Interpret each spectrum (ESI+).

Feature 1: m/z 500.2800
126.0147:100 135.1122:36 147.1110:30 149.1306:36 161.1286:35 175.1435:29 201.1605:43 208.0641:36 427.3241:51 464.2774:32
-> Small ions: 147.1110 C6H15N2O2+. No confident formula. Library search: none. Observed at 5.1 min.

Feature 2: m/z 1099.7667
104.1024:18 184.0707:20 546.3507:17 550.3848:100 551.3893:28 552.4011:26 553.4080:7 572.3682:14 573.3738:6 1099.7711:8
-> Composition C56H113N2O14P2+; not identified further. This ion alone may not settle the call. Some main peaks are unassigned, so the spectrum may be mixed. Observed at 6.5 min.

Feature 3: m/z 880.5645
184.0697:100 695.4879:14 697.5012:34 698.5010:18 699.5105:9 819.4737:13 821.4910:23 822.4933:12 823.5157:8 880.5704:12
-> Ion formula probably C46H84NNaO11P+. This ion alone may not settle the call. Observed at 7.4 min.
Annotated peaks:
- 880.5704 precursor
- 823.5157 C43H77NaO11P+ (loss of C3H7N)
- 822.4933 C42H74NNaO11P+ (loss of C4H10)
- 821.4910 C43H75NaO11P+ (loss of C3H9N)

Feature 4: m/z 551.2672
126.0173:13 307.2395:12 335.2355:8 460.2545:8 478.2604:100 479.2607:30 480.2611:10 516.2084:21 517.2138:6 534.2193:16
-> Ion formula probably C27H44NaO8S+. This ion alone may not settle the call. Observed at 3.7 min.

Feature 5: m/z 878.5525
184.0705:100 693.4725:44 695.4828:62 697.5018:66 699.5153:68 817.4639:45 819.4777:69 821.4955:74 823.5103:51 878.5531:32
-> Ion formula probably C46H82NNaO11P+. This ion alone may not settle the call. Observed at 7.6 min.
Annotated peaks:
- 878.5531 precursor
- 821.4955 C43H75NaO11P+ (loss of C3H7N)
- 819.4777 C43H73NaO11P+ (loss of C3H9N)

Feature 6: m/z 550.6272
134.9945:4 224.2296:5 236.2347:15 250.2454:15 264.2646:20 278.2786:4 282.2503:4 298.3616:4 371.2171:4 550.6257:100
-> Ion formula probably C38H80N+. Observed at 9.7 min.

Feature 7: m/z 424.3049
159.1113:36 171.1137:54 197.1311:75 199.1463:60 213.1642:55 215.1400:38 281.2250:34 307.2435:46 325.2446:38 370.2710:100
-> Ion formula probably C24H42NO5+. Observed at 4.2 min.
Annotated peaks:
- 307.2435 C23H31+
- 281.2250 C21H29+
- 213.1642 C16H21+
- 199.1463 C15H19+
- 197.1311 C15H17+

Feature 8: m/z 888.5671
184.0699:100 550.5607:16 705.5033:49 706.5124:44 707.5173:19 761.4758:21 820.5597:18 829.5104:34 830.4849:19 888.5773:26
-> Ion formula probably C48H84NNaO10P+. This ion alone may not settle the call. Observed at 8.3 min.
Annotated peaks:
- 888.5773 precursor
- 830.4849 C44H74NNaO10P+ (loss of C4H10)

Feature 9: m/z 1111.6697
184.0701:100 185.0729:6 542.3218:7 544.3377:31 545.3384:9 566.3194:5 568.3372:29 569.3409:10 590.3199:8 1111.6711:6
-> Ion formula probably C56H100N2NaO14P2+. What was isolated is the M+2 isotope of that ion. Observed at 5.7 min.

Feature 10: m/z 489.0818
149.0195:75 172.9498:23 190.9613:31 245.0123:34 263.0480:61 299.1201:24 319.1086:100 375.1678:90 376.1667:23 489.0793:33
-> Ion C23H24Cl2NaO6+, likely [M+Na]+ of C23H24Cl2O6; structure open. A better scan would help confirm this. Observed at 7.1 min.
Annotated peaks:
- 489.0793 precursor
- 299.1201 C19H20ClO+
- 149.0195 C6H6NaO3+

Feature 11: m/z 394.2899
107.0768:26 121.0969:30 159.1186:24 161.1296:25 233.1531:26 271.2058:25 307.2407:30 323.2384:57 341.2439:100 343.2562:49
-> Ion formula probably C23H40NO4+. A better scan would help confirm this. Some main peaks are unassigned, so the spectrum may be mixed. Observed at 5.3 min.

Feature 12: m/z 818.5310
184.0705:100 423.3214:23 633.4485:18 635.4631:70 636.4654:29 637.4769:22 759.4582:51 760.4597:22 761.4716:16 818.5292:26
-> Ion formula probably C44H78NNaO9P+. Observed at 8.0 min.
Annotated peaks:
- 818.5292 precursor
- 761.4716 C41H71NaO9P+ (loss of C3H7N)
- 759.4582 C41H69NaO9P+ (loss of C3H9N)

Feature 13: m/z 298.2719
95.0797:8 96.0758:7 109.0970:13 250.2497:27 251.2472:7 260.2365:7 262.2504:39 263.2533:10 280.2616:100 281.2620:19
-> Ion C18H36NO2+, likely [M+H]+ of C18H35NO2; structure open. A better scan would help confirm this. Observed at 5.1 min.
Annotated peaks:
- 280.2616 C18H34NO+ (loss of H2O)
- 262.2504 C18H32N+ (loss of 2 H2O)

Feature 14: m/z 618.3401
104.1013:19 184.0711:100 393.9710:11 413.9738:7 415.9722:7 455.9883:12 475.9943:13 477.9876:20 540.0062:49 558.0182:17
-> Ion formula probably C30H53NO10P+. Some main peaks are unassigned, so the spectrum may be mixed. Observed at 4.1 min.

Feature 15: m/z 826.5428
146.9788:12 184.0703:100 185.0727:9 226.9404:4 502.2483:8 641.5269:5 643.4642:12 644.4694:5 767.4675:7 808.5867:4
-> Ion formula probably C48H77NO8P+. A better scan would help confirm this. Observed at 9.0 min.

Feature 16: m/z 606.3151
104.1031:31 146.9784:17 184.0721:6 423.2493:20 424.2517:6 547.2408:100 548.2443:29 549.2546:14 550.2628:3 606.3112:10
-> Ion formula probably C27H54KNO9P+. This ion alone may not settle the call. Observed at 5.2 min.
Annotated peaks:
- 606.3112 precursor
- 549.2546 C24H47KO9P+ (loss of C3H7N)
- 547.2408 C24H45KO9P+ (loss of C3H9N)

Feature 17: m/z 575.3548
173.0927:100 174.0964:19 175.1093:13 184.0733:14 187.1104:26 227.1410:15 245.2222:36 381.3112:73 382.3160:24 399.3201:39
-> Ion formula probably C33H51O8+. This ion alone may not settle the call. Some main peaks are unassigned, so the spectrum may be mixed. Observed at 6.4 min.

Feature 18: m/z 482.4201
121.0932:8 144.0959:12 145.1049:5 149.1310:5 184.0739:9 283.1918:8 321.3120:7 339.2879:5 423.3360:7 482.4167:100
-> No confident formula. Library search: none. Observed at 6.9 min.

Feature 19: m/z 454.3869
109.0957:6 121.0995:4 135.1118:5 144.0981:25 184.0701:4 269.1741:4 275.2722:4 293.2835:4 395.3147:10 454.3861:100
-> Composition C27H52NO4+; not identified further. Observed at 6.4 min.

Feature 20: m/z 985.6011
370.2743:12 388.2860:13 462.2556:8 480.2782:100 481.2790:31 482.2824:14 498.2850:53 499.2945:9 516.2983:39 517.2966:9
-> Ion C52H86N2NaO14+, likely [2M+Na]+ of C26H43NO7; structure open. This ion alone may not settle the call. Observed at 4.2 min.
Annotated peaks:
- 462.2556 C18H40NO12+
- 388.2860 C24H38NO3+

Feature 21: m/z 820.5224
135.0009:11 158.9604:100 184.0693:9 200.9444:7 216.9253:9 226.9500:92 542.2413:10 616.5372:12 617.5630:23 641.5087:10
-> Ion formula probably C42H81KNNaO8P+. This ion alone may not settle the call. Observed at 10.7 min.
Annotated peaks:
- 617.5630 C39H78KO2+
- 226.9500 C6H5KO5P+

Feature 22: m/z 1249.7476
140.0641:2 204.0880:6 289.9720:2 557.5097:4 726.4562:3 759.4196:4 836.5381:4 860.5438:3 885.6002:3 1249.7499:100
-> [M+Na]+ of C60H110N2O23; a weak lead is CCCCCCCCCCCCCC=CC(O)C(COC1OC(CO)C(OC2OC(COC3OC(CO)C(O)C(O)C3NC(C)=O)C(O)C(OC3OC(CO)C(O)C(O)C3O)C2O)C(O)C1O)NC(=O)CCCCCCCCCCCCCCC or something close to it. Likely class: Sphingolipids. This ion alone may not settle the call. Observed at 7.9 min.
Annotated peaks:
- 1249.7499 precursor
- 204.0880 C8H14NO5+

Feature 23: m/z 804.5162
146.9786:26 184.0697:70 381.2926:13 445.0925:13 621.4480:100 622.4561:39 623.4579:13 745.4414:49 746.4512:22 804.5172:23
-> Ion formula probably C43H76NNaO9P+. Observed at 7.7 min.
Annotated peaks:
- 804.5172 precursor
- 745.4414 C40H67NaO9P+ (loss of C3H9N)

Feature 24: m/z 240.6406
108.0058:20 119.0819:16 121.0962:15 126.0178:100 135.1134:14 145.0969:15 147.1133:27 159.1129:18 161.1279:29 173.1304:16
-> No confident formula. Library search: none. Observed at 3.8 min.

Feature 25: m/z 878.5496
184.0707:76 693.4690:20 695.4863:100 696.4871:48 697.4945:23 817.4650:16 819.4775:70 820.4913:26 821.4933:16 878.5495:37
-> Ion formula probably C46H82NNaO11P+. This spectrum alone may not be enough to confirm it. Observed at 7.1 min.
Annotated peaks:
- 878.5495 precursor
- 821.4933 C43H75NaO11P+ (loss of C3H7N)
- 819.4775 C43H73NaO11P+ (loss of C3H9N)

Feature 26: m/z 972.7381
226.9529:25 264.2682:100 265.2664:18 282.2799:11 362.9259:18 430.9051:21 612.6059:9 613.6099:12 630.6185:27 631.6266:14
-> Ion formula probably C54H102NO13+. This spectrum alone may not be enough to confirm it. Observed at 10.1 min.
Annotated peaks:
- 630.6185 C42H80NO2+
- 613.6099 C39H81O4+
- 612.6059 C42H78NO+
- 282.2799 C18H36NO+
- 264.2682 C18H34N+

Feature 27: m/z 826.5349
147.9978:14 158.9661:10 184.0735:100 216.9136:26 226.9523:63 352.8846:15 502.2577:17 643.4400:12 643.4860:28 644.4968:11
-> Ion formula probably C48H77NO8P+. Likely class: Glycerophospholipids. Observed at 9.8 min.
Annotated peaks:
- 643.4400 C42H59O5+
- 502.2577 C24H41NO8P+

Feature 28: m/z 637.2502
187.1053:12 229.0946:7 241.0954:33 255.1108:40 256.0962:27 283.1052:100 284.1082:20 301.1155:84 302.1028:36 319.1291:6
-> Ion formula probably C32H37N4O10+. This ion alone may not settle the call. Observed at 3.3 min.
Annotated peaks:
- 319.1291 C16H19N2O5+
- 302.1028 C16H16NO5+
- 256.0962 C15H14NO3+
- 241.0954 C14H13N2O2+

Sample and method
Source given for the study: animalia
MS platform: maXis
Preparation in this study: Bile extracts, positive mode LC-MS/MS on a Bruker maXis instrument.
Material: bile
Method: positive mode LC-MS/MS, maXis
Data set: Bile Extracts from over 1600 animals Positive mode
